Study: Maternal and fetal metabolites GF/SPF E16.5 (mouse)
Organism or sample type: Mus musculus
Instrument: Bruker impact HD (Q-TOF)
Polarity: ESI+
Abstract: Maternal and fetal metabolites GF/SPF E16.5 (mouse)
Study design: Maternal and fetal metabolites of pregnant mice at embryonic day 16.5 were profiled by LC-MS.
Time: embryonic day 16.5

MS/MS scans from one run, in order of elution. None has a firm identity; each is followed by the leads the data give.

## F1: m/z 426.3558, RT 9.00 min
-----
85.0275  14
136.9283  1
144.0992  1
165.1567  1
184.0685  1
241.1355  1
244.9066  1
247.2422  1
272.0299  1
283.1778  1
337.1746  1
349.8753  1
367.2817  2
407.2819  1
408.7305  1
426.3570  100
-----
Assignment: Composition C25H48NO4+; not identified further. This scan alone may not settle the call. Confidence 0.97.
Peak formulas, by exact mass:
  426.3570 C25H48NO4+ precursor
  367.2817 C22H39O4+
  247.2422 C18H31+
  85.0275 C4H5O2+

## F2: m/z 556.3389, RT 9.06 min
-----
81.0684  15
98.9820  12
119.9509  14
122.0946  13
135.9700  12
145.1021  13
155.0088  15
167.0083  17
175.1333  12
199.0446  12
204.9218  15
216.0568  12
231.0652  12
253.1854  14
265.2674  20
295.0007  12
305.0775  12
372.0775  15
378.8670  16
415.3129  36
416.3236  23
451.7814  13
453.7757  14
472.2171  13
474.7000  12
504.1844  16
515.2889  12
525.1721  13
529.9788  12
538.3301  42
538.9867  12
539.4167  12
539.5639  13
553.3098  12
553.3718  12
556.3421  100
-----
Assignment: Best ion formula, uncertain: C29H51NO7P+. Some main peaks are unassigned, so the spectrum may be mixed.

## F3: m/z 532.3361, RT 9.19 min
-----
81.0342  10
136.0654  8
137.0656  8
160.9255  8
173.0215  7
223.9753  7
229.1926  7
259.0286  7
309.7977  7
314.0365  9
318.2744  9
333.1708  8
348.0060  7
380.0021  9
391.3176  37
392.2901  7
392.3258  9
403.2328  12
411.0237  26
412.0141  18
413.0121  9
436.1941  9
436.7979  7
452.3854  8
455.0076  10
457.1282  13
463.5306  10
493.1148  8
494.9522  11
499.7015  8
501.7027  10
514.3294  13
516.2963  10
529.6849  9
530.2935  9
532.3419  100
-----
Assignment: Best ion formula, uncertain: C27H51NO7P+. This scan alone may not settle the call.

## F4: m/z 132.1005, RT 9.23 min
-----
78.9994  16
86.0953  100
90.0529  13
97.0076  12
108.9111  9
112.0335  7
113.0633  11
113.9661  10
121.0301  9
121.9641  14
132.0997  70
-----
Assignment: Neutral losses: C3H6 to 90.0529, CH2O2 to 86.0953.

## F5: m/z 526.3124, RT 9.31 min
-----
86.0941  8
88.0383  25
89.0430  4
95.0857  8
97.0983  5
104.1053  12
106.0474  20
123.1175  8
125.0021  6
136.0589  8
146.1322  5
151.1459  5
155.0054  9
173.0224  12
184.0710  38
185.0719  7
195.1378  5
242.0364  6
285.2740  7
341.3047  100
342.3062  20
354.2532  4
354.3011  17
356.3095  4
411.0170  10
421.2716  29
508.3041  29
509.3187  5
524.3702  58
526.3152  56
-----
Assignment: Probably LPS 18:0, C24H48NO9P, as [M+H]+. Confidence 0.86.
Peak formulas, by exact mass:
  526.3152 C24H49NO9P+ precursor
  508.3041 C24H47NO8P+
  421.2716 C21H42O6P+
  354.3011 C21H40NO3+
  341.3047 C21H41O3+
  195.1378 C12H19O2+
  136.0589 C4H10NO4+
  123.1175 C9H15+
  95.0857 C7H11+
  88.0383 C3H6NO2+

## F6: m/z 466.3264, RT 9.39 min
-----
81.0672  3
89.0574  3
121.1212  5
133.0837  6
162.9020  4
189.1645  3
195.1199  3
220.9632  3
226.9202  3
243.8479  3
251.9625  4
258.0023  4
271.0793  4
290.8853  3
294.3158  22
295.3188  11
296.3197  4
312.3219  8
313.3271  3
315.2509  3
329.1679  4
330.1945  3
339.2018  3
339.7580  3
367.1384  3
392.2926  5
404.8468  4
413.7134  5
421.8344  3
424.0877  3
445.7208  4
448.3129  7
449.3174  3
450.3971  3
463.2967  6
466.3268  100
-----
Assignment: Composition C23H49NO6P+; not identified further. This scan alone may not settle the call.

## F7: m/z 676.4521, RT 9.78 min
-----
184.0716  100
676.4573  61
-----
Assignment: Best ion formula, uncertain: C35H67NO9P+. Confidence 0.74.
Peak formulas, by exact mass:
  676.4573 C35H67NO9P+ precursor
  184.0716 C5H15NO4P+

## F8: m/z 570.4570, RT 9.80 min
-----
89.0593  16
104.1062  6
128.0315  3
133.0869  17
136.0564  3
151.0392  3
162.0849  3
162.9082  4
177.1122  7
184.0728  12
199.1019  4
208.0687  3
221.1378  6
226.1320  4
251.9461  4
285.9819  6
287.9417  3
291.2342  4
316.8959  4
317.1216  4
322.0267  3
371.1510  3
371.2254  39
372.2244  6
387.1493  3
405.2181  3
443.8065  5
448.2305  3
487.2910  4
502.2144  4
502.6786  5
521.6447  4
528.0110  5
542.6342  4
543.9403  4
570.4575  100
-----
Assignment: Not annotated.

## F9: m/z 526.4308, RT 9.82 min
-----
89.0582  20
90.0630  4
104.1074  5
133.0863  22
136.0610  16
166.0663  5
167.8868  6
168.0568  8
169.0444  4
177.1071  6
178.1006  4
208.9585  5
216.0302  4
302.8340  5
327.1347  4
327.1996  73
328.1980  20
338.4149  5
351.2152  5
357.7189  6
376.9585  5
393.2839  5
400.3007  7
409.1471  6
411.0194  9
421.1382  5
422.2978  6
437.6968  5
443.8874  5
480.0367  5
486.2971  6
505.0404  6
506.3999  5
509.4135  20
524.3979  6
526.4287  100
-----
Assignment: Best ion formula, uncertain: C27H60NO8+. The call may need more than this one scan. Confidence 0.67.
Peak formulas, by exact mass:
  526.4287 C27H60NO8+ precursor
  327.1996 C14H31O8+

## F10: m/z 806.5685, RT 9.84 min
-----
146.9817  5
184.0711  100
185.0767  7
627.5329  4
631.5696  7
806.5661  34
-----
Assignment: Composition C46H81NO8P+; not identified further. This scan alone may not settle the call. Confidence 0.95.
Peak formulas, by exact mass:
  806.5661 C46H81NO8P+ precursor
  627.5329 C41H71O4+
  184.0711 C9H12O4+•

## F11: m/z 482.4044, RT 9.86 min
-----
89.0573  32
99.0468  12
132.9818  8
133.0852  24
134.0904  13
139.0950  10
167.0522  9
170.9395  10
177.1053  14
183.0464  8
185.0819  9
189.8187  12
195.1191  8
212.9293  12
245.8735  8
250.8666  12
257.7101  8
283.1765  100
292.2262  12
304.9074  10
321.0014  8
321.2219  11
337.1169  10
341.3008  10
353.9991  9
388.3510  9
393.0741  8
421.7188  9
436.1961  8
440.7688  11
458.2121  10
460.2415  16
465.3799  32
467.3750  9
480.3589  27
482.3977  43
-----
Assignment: Best ion formula, uncertain: C25H56NO7+. The call may need more than this one scan. Some main peaks are unassigned, so the spectrum may be mixed.

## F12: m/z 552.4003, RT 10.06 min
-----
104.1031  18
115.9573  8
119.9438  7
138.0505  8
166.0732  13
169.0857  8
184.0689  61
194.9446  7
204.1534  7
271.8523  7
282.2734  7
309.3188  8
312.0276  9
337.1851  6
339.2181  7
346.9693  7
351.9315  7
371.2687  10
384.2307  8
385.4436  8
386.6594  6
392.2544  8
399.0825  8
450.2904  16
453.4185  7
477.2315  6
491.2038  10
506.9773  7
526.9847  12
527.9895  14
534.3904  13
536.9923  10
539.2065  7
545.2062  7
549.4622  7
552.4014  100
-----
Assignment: Composition C28H59NO7P+; not identified further. This scan alone may not settle the call.

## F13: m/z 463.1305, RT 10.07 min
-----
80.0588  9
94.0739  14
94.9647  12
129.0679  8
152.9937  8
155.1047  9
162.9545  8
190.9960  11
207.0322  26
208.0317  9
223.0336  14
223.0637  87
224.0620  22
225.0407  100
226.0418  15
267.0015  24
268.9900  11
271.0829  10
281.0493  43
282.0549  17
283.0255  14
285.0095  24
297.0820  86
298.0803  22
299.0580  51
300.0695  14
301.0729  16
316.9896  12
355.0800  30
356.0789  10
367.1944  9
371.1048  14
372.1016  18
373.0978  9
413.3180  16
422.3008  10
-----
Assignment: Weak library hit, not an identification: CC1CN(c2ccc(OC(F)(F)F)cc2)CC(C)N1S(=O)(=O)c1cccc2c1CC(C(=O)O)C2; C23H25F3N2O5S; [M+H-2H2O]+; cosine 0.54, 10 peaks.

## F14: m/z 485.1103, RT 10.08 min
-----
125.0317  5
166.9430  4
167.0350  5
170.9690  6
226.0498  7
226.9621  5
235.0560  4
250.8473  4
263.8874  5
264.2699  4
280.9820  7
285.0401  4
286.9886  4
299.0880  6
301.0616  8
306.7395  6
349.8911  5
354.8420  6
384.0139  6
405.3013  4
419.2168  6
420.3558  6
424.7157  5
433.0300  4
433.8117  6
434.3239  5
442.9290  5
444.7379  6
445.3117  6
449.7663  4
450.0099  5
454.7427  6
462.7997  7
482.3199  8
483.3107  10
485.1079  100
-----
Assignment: Best ion formula, uncertain: C23H21F3N2NaO3S+. This ion alone may not settle the call.

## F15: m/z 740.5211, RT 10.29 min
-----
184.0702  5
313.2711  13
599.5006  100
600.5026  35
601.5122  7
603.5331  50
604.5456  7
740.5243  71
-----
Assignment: Composition C41H75NO8P+; not identified further. This scan alone may not settle the call. Confidence 0.97.
Peak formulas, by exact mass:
  740.5243 C41H75NO8P+ precursor
  603.5331 C39H71O4+
  599.5006 C39H67O4+
  313.2711 C19H37O3+

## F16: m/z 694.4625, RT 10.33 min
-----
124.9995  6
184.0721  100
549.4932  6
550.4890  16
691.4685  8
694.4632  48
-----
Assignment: Tentatively the lipid PS 29:0 (C35H68NO10P, [M+H]+). This scan alone may not settle the call. Confidence 0.69.
Peak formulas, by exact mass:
  694.4632 C35H69NO10P+ precursor
  184.0721 C5H15NO4P+
  124.9995 C2H6O4P+
